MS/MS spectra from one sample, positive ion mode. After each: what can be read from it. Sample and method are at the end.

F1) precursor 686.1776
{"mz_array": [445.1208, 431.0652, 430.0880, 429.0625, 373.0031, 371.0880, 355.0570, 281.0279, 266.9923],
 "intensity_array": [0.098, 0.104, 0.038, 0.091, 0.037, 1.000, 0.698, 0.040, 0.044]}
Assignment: Reads as siloxane background ion. This scan alone may not settle the call. It comes off at 41.7 min.

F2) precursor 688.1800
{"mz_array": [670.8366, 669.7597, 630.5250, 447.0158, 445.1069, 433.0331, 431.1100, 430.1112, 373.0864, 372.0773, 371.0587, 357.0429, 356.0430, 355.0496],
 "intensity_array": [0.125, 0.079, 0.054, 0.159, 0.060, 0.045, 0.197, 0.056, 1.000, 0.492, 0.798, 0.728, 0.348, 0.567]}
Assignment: Reads as siloxane background ion. This scan alone may not settle the call. It comes off at 41.8 min.

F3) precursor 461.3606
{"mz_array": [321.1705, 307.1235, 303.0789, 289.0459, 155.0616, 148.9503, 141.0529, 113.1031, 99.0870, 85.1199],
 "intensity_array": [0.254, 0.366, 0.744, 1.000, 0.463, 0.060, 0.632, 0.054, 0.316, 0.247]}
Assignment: Tentative composition C29H49O4+. Another ion of the same compound would help confirm this. Some main peaks are unassigned, so the spectrum may be mixed. It comes off at 42.0 min.

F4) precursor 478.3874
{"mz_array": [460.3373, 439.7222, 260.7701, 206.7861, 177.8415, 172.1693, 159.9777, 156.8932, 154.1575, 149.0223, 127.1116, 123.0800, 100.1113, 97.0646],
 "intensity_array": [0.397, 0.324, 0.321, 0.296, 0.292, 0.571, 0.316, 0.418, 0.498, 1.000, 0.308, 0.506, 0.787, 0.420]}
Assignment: Tentative composition C29H52NO4+. It comes off at 42.2 min.

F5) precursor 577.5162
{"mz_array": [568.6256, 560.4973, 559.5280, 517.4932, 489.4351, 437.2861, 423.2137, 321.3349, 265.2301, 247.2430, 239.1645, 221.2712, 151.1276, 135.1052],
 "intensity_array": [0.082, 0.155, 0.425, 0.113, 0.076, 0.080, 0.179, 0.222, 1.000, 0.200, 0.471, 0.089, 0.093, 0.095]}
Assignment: Ion formula C37H69O4+; adduct and structure open. This scan alone may not settle the call. It comes off at 42.2 min.

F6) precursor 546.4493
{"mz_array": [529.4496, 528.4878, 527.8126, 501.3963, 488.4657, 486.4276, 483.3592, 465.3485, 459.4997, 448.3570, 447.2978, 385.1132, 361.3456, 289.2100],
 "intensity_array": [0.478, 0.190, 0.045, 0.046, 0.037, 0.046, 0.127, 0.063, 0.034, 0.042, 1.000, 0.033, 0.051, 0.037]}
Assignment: Tentative composition C34H60NO4+. Some main peaks are unassigned, so the spectrum may be mixed. It comes off at 42.3 min.

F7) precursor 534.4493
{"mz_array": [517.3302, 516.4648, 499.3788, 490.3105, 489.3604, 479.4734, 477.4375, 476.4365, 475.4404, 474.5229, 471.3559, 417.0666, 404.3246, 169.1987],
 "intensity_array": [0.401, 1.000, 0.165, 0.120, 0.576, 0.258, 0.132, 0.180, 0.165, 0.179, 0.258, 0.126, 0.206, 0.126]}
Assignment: Tentative composition C33H60NO4+. This scan alone may not settle the call. Some main peaks are unassigned, so the spectrum may be mixed. It comes off at 42.4 min.

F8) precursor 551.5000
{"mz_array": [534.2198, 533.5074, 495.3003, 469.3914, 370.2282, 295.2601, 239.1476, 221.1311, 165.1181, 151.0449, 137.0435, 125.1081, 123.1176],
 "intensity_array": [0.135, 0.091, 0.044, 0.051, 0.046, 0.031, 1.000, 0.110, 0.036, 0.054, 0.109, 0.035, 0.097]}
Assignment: Ion formula C35H67O4+; adduct and structure open. This scan alone may not settle the call. It comes off at 42.4 min.

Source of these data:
Sample origin: Mus musculus
Instrument: LTQ Orbitrap Velos
Sample: material: lung; time: 4 days; treatment: mock infection (PBS); method: lipidomics LC-MS/MS positive mode, LTQ Orbitrap Velos
Title: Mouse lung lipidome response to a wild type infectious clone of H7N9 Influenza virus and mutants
Tags: omics, lipidomics, H7N9
